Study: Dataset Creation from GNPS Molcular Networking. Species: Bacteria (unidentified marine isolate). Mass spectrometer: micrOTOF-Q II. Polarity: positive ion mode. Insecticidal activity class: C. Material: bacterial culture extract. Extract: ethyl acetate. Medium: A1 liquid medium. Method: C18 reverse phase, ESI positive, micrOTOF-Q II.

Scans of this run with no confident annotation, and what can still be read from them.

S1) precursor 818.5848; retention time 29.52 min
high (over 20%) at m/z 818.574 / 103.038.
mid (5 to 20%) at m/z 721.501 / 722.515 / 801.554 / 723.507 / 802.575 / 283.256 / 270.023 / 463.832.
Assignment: Neutral losses: NH3 to 801.554. Low-mass fragments fit 103.038 C4H7O3+.

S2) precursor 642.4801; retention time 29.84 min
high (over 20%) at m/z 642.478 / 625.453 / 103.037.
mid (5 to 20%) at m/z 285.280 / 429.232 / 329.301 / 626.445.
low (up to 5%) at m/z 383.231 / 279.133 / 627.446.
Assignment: Neutral losses: NH3 to 625.453. Low-mass fragments fit 103.037 C4H7O3+.

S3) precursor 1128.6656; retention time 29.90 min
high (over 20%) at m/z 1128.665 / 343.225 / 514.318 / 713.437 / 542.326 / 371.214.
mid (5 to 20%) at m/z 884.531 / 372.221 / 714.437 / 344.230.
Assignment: Likely formula C54H90N6O18 ([M+NH4]+, ion C54H94N7O18+). Estimated probability 0.80.
Ranked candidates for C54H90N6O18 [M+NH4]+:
- valinomycin, CC1OC(=O)C(C(C)C)N=C(O)C(C(C)C)OC(=O)C(C(C)C)N=C(O)C(C)OC(=O)C(C(C)C)N=C(O)C(C(C)C)OC(=O)C(C(C)C)N=C(O)C(C)OC(=O)C(C(C)C)N=C(O)C(C(C)C)OC(=O)C(C(C)C)N=C1O: 0.25
- CC1OC(=O)C(C(C)C)NC(=O)C(C(C)C)NC(=O)C(C(C)C)OC(=O)C(C)OC(=O)C(C(C)C)NC(=O)C(C(C)C)OC(=O)C(C(C)C)NC(=O)C(C)OC(=O)C(C(C)C)NC(=O)C(C(C)C)OC(=O)C(C(C)C)NC1=O: 0.10
- something else: 0.65

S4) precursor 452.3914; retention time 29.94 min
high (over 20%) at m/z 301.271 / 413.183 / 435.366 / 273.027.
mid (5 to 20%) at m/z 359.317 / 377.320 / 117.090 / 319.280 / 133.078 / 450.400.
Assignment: Neutral losses: NH3 to 435.366.

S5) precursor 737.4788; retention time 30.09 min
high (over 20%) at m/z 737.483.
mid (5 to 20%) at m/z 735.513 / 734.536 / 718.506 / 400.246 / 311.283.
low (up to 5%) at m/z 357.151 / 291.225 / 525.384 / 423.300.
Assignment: Best ion formula, uncertain: C36H74KO12+. Another ion of the same compound would help confirm this.

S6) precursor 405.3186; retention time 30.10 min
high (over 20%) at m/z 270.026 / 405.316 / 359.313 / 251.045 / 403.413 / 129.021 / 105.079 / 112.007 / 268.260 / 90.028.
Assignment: Neutral losses: CH2O2 to 359.313.

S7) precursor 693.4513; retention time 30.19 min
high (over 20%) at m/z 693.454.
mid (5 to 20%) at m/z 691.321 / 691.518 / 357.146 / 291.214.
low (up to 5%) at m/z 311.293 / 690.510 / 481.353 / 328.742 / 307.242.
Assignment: Best ion formula, uncertain: C34H70KO11+. Another ion of the same compound would help confirm this.

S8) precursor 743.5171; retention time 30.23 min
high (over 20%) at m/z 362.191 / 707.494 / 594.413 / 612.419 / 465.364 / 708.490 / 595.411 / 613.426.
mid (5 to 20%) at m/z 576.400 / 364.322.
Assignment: Neutral losses: 2 H2O to 707.494. Formula candidates: C43H71N2O8+ (score 0.18, explains 94%).

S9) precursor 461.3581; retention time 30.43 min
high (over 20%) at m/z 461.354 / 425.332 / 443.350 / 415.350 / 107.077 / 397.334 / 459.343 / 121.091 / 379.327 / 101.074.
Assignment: Neutral losses: 2 H2O to 425.332, CH2O2 to 415.350.

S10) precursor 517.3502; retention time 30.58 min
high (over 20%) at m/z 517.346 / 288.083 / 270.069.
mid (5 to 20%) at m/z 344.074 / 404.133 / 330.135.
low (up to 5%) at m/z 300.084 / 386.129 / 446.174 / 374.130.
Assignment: Best ion formula, uncertain: C26H54KO7+. Another ion of the same compound would help confirm this.

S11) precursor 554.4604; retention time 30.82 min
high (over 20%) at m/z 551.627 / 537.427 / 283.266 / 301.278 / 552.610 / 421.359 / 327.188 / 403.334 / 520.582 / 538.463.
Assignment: Neutral losses: NH3 to 537.427.

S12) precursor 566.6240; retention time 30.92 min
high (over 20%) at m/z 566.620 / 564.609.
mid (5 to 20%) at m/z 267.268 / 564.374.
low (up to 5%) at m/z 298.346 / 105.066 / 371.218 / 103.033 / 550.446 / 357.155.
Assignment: Formula candidates: C38H80NO+ (score 0.29, explains 36%).

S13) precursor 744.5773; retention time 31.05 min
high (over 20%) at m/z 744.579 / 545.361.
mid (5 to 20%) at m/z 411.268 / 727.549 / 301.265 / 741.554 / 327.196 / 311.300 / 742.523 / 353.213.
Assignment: Neutral losses: NH3 to 727.549. Formula candidates: C40H78N3O9+ (score 0.09, explains 73%).

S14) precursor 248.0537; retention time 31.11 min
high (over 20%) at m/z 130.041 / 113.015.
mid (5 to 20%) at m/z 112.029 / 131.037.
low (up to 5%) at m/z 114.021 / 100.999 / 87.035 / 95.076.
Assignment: Formula candidates: C5H15NO8P+ (score 0.35, explains 87%).

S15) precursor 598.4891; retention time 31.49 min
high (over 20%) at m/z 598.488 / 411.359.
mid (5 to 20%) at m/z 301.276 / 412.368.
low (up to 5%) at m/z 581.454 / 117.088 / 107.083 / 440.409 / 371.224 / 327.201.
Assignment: Best ion formula, uncertain: C31H68NO9+.

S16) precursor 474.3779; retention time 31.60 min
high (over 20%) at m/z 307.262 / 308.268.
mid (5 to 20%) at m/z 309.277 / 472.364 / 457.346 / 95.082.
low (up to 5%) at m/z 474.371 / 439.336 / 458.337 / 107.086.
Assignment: Best ion formula, uncertain: C26H52NO6+. Another ion of the same compound would help confirm this. Much of the strong signal is not assigned to this ion.

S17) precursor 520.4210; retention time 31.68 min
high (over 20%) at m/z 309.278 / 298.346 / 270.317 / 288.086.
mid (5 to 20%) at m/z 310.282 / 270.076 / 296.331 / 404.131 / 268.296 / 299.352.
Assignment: The ion is C28H58NO7+.

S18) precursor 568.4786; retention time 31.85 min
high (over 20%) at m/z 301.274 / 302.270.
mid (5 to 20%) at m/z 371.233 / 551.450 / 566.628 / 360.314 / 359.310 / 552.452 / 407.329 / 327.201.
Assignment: Neutral losses: NH3 to 551.450.

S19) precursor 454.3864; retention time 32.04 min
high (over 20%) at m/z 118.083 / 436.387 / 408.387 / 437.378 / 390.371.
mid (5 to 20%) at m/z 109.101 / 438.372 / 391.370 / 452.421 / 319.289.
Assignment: Neutral losses: CH2O2 + H2O to 390.371.

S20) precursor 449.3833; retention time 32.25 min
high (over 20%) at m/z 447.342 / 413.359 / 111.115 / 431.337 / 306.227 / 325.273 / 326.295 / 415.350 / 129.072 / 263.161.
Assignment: Best ion formula, uncertain: C25H53O6+. Another ion of the same compound would help confirm this. Much of the strong signal is not assigned to this ion.

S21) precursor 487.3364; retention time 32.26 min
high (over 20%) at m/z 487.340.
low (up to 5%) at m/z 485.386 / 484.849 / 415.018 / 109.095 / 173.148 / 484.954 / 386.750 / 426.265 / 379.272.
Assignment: Best ion formula, uncertain: C25H52KO6+. Another ion of the same compound would help confirm this.

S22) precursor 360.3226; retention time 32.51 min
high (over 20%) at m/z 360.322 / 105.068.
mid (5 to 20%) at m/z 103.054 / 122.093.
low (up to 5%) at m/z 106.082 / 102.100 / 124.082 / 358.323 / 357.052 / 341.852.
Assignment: Formula candidates: C19H42N3O3+ (score 0.28, explains 59%); C24H42NO+ (score 0.14, explains 38%).

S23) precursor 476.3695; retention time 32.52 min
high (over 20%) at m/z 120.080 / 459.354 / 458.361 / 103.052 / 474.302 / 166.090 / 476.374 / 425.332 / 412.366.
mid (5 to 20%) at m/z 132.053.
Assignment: Formula candidates: C24H50N3O6+ (score 0.31, explains 55%).

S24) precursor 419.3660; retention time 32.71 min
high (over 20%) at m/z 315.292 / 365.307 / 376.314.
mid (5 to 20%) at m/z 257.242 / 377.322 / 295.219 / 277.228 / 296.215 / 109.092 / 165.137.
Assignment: Formula candidates: C23H51N2O2S+ (score 0.19, explains 65%).

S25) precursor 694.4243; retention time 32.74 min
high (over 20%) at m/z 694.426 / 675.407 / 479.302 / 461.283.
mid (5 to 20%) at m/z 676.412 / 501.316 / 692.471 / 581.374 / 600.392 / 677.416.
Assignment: Formula candidates: C34H65NO11P+ (score 0.45, explains 88%); C41H60NO8+ (score 0.19, explains 84%); C39H61NNaO8+ (score 0.15, explains 88%).

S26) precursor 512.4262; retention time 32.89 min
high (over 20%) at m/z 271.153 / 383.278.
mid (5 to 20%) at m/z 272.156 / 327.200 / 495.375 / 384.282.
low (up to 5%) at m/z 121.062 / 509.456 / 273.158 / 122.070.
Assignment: Formula candidates: C30H58NO5+ (score 0.10, explains 69%).

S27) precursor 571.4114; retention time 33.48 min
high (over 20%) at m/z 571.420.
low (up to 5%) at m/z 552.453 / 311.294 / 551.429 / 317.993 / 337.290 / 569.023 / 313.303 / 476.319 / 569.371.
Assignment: Best ion formula, uncertain: C30H60NaO8+. Another ion of the same compound would help confirm this.

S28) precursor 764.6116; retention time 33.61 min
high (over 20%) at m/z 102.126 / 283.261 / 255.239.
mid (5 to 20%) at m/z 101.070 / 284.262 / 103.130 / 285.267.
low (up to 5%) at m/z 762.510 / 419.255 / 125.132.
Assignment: Low-mass fragments fit 102.126 C6H16N+, 101.070 C4H9N2O+.

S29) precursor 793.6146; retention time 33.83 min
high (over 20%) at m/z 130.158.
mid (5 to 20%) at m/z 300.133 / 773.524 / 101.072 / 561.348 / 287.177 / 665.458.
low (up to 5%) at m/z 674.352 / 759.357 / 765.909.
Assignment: Low-mass fragments fit 130.158 C8H20N+, 101.072 C4H9N2O+.

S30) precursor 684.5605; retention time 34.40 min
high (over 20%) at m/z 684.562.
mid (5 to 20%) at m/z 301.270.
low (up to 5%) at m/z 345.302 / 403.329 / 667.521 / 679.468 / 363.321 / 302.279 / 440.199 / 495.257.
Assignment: Formula candidates: C43H74NO5+ (score 0.25, explains 68%).
